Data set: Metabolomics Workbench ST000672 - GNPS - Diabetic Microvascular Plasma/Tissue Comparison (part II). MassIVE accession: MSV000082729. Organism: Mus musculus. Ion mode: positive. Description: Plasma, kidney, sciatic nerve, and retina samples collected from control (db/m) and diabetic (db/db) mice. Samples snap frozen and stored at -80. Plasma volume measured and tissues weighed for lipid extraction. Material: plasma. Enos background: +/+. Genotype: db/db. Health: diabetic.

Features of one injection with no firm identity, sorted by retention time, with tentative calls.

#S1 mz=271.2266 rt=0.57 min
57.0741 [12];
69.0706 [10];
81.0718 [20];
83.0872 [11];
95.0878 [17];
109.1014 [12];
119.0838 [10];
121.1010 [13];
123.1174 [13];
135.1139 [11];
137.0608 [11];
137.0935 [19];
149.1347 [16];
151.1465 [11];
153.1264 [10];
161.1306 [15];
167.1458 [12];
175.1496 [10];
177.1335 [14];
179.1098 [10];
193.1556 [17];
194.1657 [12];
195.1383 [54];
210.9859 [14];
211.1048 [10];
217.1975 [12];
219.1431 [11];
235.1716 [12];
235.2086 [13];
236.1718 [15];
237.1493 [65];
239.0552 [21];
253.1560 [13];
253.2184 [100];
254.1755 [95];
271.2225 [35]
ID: Tentative composition C16H31O3+. This scan alone may not settle the call. Some main peaks are unassigned, so the spectrum may be mixed.

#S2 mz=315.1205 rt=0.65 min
59.0628 [3];
77.0391 [3];
88.1144 [7];
98.9765 [3];
105.0342 [13] (C7H5O+);
121.1015 [2];
149.0601 [100] (C9H9O2+);
176.9554 [3];
187.1085 [6];
192.9785 [2];
194.9650 [5];
210.9898 [3];
252.1456 [5];
255.2362 [3];
256.9617 [2];
280.1411 [2];
280.2368 [10];
297.2034 [9];
298.1633 [2];
298.2111 [4];
298.2434 [6];
315.1234 [14] (precursor)
ID: Tentatively Diethylene glycol dibenzoate, O=C(OCCOCCOC(=O)c1ccccc1)c1ccccc1 or a related isomer (C18H18O5, [M+H]+). This scan alone may not settle the call. (p = 0.69).
Possible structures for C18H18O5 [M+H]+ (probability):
  Diethylene glycol dibenzoate, O=C(OCCOCCOC(=O)c1ccccc1)c1ccccc1 (38%)
  something else (62%)

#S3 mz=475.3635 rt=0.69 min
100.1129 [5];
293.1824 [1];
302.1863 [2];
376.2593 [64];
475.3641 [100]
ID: Low-mass fragments fit 100.1129 C6H14N+. Ranked ion formulas (unconfirmed): C27H47N4O3+, score 0.09. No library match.

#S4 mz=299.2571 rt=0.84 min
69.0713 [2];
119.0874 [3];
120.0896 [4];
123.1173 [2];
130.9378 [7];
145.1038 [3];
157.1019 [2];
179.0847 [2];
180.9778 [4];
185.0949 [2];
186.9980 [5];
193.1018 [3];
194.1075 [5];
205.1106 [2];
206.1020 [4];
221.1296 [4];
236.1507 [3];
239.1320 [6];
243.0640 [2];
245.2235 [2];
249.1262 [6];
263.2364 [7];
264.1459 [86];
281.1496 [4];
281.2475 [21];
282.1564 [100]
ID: Tentative composition C18H35O3+. This scan alone may not settle the call. Some main peaks are unassigned, so the spectrum may be mixed.

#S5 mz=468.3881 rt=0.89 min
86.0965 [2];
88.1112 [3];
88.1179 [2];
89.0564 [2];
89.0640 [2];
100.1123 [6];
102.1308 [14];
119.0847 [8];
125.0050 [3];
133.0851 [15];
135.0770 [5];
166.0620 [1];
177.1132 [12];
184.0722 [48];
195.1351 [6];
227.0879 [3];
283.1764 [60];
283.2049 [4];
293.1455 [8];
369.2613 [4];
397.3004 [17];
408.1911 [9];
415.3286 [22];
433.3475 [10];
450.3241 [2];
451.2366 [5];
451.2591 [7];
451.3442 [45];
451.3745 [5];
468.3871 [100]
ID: Low-mass fragments fit 100.1123 C6H14N+, 88.1112 C5H14N+. No formula scored well. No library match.

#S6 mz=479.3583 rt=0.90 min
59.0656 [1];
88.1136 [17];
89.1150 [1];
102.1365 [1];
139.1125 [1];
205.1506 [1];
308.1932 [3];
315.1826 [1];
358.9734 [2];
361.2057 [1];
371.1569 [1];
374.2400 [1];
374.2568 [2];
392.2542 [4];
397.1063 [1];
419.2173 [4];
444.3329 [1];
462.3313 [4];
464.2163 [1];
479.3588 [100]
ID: Precursor loses NH3 to 462.3313. Low-mass fragments fit 139.1125 C9H15O+. No formula scored well. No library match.

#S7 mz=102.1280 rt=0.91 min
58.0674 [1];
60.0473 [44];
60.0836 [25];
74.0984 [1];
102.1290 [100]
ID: Tentative composition C6H16N+.

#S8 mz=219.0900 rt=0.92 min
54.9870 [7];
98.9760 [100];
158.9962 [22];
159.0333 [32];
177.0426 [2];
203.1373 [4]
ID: Likely metal adduct ion. (p = 0.71)
